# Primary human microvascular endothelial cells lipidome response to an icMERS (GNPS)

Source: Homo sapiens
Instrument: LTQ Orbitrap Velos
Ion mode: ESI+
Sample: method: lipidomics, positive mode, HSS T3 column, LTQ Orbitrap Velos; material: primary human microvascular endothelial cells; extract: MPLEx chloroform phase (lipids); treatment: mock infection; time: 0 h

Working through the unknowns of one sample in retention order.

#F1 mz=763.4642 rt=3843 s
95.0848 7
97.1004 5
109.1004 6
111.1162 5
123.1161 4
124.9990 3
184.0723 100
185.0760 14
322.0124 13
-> Small ions: 109.1004 C8H13+, 95.0848 C7H11+.

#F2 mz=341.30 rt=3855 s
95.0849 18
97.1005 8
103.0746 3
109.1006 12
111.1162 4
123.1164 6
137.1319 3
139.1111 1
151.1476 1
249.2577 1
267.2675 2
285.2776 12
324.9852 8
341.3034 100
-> Small ions: 139.1111 C9H15O+, 137.1319 C10H17+, 123.1164 C9H15+, 111.1162 C8H15+, 109.1006 C8H13+, 103.0746 C5H11O2+, 97.1005 C7H13+, 95.0849 C7H11+.

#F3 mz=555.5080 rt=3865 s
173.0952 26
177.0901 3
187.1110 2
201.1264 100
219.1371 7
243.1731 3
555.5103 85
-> Not annotated.

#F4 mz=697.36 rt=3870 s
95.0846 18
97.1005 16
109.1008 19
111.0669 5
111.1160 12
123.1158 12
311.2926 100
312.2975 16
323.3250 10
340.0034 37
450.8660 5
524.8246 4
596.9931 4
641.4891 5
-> Small ions: 123.1158 C9H15+, 111.1160 C8H15+, 109.1008 C8H13+, 97.1005 C7H13+, 95.0846 C7H11+.

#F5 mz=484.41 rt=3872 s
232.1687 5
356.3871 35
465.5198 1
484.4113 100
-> No annotation.

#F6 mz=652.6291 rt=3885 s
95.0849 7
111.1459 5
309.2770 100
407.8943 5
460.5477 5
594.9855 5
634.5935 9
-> Reads as inorganic or metal-containing ion. This scan alone may not settle the call. Estimated probability 0.78.

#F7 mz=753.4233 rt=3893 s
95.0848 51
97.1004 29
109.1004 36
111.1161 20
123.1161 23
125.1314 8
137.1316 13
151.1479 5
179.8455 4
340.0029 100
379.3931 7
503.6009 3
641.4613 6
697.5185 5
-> Small ions: 151.1479 C11H19+, 137.1316 C10H17+, 125.1314 C9H17+, 123.1161 C9H15+, 111.1161 C8H15+, 109.1004 C8H13+, 97.1004 C7H13+, 95.0848 C7H11+.

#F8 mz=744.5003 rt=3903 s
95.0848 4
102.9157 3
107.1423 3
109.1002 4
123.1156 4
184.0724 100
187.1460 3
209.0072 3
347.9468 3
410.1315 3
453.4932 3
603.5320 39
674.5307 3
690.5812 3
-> Not annotated.
